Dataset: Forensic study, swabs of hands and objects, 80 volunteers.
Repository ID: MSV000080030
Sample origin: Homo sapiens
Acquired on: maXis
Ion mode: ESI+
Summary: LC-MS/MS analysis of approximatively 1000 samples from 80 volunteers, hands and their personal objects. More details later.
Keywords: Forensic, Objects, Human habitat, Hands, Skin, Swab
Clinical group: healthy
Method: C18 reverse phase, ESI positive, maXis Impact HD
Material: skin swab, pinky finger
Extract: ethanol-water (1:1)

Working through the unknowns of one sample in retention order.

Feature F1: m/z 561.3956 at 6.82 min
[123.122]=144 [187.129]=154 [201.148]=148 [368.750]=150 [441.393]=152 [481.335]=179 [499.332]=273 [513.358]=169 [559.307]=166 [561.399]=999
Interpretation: Ion formula probably C28H58NaO9+. Another ion of the same compound would help confirm this.

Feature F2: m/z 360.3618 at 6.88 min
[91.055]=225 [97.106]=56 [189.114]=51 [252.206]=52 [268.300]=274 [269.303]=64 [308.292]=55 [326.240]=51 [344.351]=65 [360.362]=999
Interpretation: Main product ions: 268.300 C18H38N+, 91.055 C7H7+. Tentatively Cetalkonium, CCCCCCCCCCCCCCCC[N+](C)(C)Cc1ccccc1 or a related isomer (C25H46N, [M]+).

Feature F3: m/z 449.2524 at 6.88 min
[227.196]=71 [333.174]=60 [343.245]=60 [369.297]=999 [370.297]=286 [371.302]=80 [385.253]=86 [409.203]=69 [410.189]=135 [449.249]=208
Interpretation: C20H42NaO7S+; most likely C20H42O7S as [M+Na]+. No structure assigned. Confidence 0.74.
Chance of each structure for C20H42O7S [M+Na]+: 2-[2-(2-tetradecoxyethoxy)ethoxy]ethyl hydrogen sulfate, CCCCCCCCCCCCCCOCCOCCOCCOS(=O)(=O)O 41%; 1,1,1-triethoxytetradecan-2-yl hydrogen sulfate, CCCCCCCCCCCCC(OS(=O)(=O)O)C(OCC)(OCC)OCC 5%; none of these 54%

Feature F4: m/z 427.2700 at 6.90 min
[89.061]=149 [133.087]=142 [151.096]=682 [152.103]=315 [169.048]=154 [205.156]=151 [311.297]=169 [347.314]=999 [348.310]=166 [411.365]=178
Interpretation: Assigned ions: 347.314 C20H43O4+, 151.096 C6H15O4+. [M+H]+ of C20H42O7S; probably 2-[2-(2-tetradecoxyethoxy)ethoxy]ethyl hydrogen sulfate, CCCCCCCCCCCCCCOCCOCCOCCOS(=O)(=O)O or a near isomer. Some main peaks are unassigned, so the spectrum may be mixed.

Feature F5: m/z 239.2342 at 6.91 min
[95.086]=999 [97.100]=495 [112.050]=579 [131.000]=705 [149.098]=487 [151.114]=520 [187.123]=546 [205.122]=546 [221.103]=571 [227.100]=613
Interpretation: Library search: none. Formula: undetermined. Fragments with one fitting formula: 97.100 C7H13+.

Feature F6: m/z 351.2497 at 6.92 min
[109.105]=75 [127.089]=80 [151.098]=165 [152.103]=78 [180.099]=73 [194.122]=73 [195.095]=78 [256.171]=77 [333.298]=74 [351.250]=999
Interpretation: The ion is C19H36NaO4+. Another ion of the same compound would help confirm this.

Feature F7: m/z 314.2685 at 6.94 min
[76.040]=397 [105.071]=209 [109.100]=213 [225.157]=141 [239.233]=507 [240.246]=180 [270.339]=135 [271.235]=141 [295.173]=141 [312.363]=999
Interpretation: Assigned ions: 109.100 C8H13+, 76.040 C2H6NO2+. Ion formula probably C18H36NO3+. Some main peaks are unassigned, so the spectrum may be mixed.

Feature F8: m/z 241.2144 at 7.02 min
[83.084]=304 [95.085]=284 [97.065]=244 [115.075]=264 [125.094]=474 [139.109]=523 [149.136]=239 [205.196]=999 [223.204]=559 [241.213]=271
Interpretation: The ion is C15H29O2+.

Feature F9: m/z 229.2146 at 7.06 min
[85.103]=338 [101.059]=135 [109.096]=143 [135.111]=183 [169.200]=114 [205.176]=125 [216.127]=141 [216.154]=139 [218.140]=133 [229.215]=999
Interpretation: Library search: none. Formula: undetermined.

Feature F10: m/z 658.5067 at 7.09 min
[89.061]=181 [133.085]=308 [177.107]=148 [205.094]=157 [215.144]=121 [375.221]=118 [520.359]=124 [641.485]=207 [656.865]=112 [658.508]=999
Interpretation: Ion formula probably C33H72NO11+.

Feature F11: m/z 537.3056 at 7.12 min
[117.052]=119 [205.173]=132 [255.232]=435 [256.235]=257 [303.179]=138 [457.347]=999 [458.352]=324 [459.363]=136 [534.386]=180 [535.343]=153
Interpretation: The ion is C24H50NaO9S+. Another ion of the same compound would help confirm this.

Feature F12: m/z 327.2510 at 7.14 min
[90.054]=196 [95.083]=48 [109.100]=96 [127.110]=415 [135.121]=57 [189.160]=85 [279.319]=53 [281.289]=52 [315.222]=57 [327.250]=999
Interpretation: Ion formula probably C19H35O4+.

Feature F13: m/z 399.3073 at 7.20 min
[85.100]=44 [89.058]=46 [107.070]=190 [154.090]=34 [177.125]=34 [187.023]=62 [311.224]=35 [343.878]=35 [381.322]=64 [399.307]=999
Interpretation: The ion is C21H44NaO5+. Another ion of the same compound would help confirm this.

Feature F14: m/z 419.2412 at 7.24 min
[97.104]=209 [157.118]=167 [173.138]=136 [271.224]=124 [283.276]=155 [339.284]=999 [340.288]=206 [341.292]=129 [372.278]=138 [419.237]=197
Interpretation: Ion formula probably C19H40NaO6S+. Another ion of the same compound would help confirm this. Some main peaks are unassigned, so the spectrum may be mixed.

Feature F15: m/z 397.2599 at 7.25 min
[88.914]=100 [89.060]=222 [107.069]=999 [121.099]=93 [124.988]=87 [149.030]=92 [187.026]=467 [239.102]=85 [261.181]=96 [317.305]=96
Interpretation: Ion formula probably C19H41O6S+. Confidence 0.57.
Chance of each structure for C19H40O6S [M+H]+: CCCCCCCCCCCC(CCS(=O)(=O)O)COCCOCCO 20%; 2-(2-pentadecoxyethoxy)ethyl hydrogen sulfate, CCCCCCCCCCCCCCCOCCOCCOS(=O)(=O)O 7%; none of these 73%

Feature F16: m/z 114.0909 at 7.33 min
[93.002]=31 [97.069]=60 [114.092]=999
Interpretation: Ion formula probably C6H12NO+. Possibly formed in the source.

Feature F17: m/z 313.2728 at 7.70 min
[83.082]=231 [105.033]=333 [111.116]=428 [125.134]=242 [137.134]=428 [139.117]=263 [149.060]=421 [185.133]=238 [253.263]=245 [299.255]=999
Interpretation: The ion is C19H37O3+. Some main peaks are unassigned, so the spectrum may be mixed.

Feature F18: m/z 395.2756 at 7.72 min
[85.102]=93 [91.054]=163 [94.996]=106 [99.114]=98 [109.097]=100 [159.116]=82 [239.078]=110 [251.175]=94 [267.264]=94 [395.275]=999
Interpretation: The ion is C21H40NaO5+. Another ion of the same compound would help confirm this.

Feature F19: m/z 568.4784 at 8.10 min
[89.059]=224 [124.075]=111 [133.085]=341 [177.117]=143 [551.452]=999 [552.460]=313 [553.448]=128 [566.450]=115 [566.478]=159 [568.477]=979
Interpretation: Ion formula probably C30H66NO8+. This spectrum alone may not be enough to confirm it. Confidence 0.69.
Chance of each structure for C30H62O8 [M+NH4]+: CCCCCCCCCCCCCCCCOCCOCCOCCOCCOCCOCCOCCO 30%; none of these 70%

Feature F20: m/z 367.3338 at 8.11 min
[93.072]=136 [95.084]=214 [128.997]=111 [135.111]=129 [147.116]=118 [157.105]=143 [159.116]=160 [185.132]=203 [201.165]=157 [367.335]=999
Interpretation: Fragments: 185.132 C14H17+, 159.116 C12H15+, 147.116 C11H15+. Ion formula probably C27H43+.

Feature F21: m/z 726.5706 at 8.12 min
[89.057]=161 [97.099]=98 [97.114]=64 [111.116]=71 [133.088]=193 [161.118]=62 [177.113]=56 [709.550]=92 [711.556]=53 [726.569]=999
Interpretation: Ion formula probably C38H80NO11+.

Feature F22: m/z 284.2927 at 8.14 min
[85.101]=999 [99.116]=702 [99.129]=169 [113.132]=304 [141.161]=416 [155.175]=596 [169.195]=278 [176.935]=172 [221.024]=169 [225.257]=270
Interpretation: The ion is C18H38NO+. This scan alone may not settle the call.

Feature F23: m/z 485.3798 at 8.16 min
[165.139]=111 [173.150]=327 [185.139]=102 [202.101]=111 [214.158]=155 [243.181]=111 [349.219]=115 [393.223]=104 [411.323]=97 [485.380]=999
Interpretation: The ion is C26H54NaO6+. Another ion of the same compound would help confirm this.

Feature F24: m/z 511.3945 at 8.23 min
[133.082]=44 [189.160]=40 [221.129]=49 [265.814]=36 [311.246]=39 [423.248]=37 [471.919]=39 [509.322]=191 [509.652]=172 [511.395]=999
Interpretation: Ion formula probably C28H56NaO6+.

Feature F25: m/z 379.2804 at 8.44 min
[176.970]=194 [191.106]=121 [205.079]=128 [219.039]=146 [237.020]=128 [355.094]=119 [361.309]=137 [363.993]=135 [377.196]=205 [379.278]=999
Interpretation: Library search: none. Formula: undetermined.

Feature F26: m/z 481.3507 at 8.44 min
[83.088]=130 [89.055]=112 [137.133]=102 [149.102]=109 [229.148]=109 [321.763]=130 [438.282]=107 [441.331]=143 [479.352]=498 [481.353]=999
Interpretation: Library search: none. Formula: undetermined.

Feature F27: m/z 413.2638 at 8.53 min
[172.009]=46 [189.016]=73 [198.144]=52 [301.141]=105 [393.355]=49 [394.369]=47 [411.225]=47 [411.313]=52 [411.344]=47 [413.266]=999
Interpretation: Fragments: 301.141 C16H22NaO4+, 189.016 C8H6NaO4+. Ion formula probably C24H38NaO4+.

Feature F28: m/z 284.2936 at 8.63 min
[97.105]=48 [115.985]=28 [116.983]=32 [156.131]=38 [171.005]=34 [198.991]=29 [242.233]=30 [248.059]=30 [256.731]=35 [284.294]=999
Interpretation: Ion formula probably C18H38NO+.

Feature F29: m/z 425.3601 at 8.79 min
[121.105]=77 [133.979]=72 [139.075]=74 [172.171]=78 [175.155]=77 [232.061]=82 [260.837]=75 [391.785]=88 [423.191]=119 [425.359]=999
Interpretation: Ion formula probably C24H50NaO4+. Another ion of the same compound would help confirm this.

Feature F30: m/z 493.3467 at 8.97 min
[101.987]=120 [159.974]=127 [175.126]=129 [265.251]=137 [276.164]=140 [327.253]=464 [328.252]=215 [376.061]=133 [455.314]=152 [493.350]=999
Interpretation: Ion formula probably C27H50NaO6+. This scan alone may not settle the call.

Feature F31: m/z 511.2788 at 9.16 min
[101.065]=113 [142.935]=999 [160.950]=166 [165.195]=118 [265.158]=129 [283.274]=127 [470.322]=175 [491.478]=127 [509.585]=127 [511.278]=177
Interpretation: Ion formula probably C29H39N2O6+. Some main peaks are unassigned, so the spectrum may be mixed.

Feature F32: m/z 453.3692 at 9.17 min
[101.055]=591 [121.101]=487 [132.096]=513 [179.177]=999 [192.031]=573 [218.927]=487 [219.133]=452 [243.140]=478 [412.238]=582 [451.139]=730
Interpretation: Ion formula probably C31H49O2+. This scan alone may not settle the call. Some main peaks are unassigned, so the spectrum may be mixed.

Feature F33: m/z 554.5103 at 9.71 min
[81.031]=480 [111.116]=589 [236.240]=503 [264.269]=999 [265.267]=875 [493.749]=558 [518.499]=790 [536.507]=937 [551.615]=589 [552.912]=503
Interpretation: Peaks explained: 264.269 C18H34N+, 111.116 C8H15+. Ion formula probably C34H68NO4+. Some main peaks are unassigned, so the spectrum may be mixed.

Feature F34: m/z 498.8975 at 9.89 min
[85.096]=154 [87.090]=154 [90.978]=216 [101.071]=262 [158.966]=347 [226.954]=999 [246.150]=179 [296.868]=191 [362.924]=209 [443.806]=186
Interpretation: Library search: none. Formula: undetermined. Fragments with one fitting formula: 101.071 C4H9N2O+, 87.090 C4H11N2+.

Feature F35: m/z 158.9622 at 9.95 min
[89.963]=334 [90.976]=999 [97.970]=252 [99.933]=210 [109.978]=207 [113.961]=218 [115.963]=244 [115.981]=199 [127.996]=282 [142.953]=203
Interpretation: Probably not a sample metabolite as such: salt cluster ion, C2H2O4Na3+. This scan alone may not settle the call. Confidence 0.89.

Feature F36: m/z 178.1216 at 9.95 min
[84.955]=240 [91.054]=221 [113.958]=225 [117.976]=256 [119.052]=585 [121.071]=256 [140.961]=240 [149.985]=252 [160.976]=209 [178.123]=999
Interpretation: Ion formula probably C11H16NO+. This scan alone may not settle the call. Some main peaks are unassigned, so the spectrum may be mixed.
